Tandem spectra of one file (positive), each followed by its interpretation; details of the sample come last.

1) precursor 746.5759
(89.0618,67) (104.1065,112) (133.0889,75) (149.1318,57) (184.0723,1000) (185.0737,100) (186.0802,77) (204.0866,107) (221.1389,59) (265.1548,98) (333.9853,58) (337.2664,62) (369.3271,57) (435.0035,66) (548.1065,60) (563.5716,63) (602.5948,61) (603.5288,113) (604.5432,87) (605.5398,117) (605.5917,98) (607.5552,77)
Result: Fragments with one fitting formula: 149.1318 C11H17+, 104.1065 C5H14NO+. It comes off at 7.0 min.

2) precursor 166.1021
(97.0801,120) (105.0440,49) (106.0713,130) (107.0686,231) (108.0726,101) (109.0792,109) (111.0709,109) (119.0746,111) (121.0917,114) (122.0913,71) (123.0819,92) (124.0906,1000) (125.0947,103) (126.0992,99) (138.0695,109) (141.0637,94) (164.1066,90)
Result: Neutral losses: C2H4 to 138.0695, C2H2O to 124.0906. It comes off at 9.6 min.

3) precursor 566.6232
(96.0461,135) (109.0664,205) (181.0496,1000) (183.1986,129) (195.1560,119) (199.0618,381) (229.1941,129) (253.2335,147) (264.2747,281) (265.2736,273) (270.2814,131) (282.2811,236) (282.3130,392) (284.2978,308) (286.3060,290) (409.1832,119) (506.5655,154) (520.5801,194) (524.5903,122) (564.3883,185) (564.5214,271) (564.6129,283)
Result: Neutral losses: C2H6O to 520.5801. It comes off at 10.4 min.

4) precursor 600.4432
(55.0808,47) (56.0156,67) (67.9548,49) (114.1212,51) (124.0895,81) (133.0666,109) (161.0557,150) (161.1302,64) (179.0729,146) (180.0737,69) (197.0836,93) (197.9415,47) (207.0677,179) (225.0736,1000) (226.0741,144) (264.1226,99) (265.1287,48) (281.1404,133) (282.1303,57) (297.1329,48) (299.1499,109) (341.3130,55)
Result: Ion formula probably C33H62NO8+. A better scan would help confirm this. It comes off at 9.4 min.

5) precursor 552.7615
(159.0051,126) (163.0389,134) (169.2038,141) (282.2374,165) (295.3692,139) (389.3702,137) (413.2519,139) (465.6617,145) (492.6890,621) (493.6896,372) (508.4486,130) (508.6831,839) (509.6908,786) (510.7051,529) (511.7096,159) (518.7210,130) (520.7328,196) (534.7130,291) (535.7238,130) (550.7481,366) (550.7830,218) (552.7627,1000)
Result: Neutral losses: CH4O to 520.7328, C3H9N to 493.6896. It comes off at 12.1 min.

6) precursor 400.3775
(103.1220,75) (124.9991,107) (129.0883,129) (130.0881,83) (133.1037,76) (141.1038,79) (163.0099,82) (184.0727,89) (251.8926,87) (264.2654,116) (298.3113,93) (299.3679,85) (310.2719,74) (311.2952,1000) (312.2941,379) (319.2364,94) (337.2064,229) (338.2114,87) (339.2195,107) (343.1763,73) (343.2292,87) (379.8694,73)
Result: Ion formula probably C24H50NO3+. It comes off at 7.2 min.

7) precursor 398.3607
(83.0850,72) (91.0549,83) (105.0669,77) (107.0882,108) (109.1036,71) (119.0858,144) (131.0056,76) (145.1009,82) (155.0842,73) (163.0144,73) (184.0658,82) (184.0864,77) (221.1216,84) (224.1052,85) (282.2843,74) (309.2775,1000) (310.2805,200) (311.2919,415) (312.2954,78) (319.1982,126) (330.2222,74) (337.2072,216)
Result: Fragments with one fitting formula: 145.1009 C11H13+, 119.0858 C9H11+, 91.0549 C7H7+, 83.0850 C6H11+. It comes off at 6.9 min.

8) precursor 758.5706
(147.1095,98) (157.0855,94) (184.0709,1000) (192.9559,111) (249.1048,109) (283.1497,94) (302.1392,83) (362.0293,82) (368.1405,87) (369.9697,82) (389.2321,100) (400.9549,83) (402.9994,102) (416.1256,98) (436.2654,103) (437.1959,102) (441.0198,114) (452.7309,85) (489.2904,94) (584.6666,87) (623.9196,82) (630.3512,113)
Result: The ion is C42H81NO8P+. It comes off at 4.1 min.

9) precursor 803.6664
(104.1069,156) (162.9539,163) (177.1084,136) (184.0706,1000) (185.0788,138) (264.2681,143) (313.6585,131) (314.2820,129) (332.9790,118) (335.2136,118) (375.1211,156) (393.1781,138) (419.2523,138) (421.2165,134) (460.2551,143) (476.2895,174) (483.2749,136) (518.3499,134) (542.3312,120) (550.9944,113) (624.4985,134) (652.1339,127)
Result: Ion formula probably C45H92N2O7P+. A better scan would help confirm this. It comes off at 6.0 min.

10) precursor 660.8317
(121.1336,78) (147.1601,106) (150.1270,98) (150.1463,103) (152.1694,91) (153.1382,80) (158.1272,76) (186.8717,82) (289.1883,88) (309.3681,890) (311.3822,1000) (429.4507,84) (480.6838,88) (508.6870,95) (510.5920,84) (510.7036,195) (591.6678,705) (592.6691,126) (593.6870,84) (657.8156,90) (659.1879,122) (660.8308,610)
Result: Fragments with one fitting formula: 153.1382 C9H17N2+, 150.1270 C10H16N+, 147.1601 C6H19N4+. It comes off at 12.3 min.

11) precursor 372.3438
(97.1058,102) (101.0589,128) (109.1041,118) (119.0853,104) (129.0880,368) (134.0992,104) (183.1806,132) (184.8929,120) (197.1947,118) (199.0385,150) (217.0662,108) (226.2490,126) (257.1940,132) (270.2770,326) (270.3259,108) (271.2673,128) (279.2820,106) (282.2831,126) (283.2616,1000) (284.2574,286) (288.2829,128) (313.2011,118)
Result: Fragments with one fitting formula: 119.0853 C9H11+. It comes off at 6.6 min.

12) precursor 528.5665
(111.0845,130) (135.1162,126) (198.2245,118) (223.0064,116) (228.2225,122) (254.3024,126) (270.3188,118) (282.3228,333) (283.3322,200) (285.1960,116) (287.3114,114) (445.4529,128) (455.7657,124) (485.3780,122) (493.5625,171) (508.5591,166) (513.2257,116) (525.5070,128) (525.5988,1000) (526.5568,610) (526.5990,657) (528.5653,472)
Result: Neutral losses: HF to 508.5591. Fragments with one fitting formula: 135.1162 C10H15+. It comes off at 11.3 min.

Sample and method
Organism listed for the study: Pseudomonas aeruginosa group
Mass spectrometer: maXis
Study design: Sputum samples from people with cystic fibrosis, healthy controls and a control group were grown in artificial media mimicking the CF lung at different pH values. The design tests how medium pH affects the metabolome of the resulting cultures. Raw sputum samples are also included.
Material: sputum culture in artificial CF medium
Setting: pH 5.5
Title: WinCF pH Experiments
Keywords: cystic fibrosis
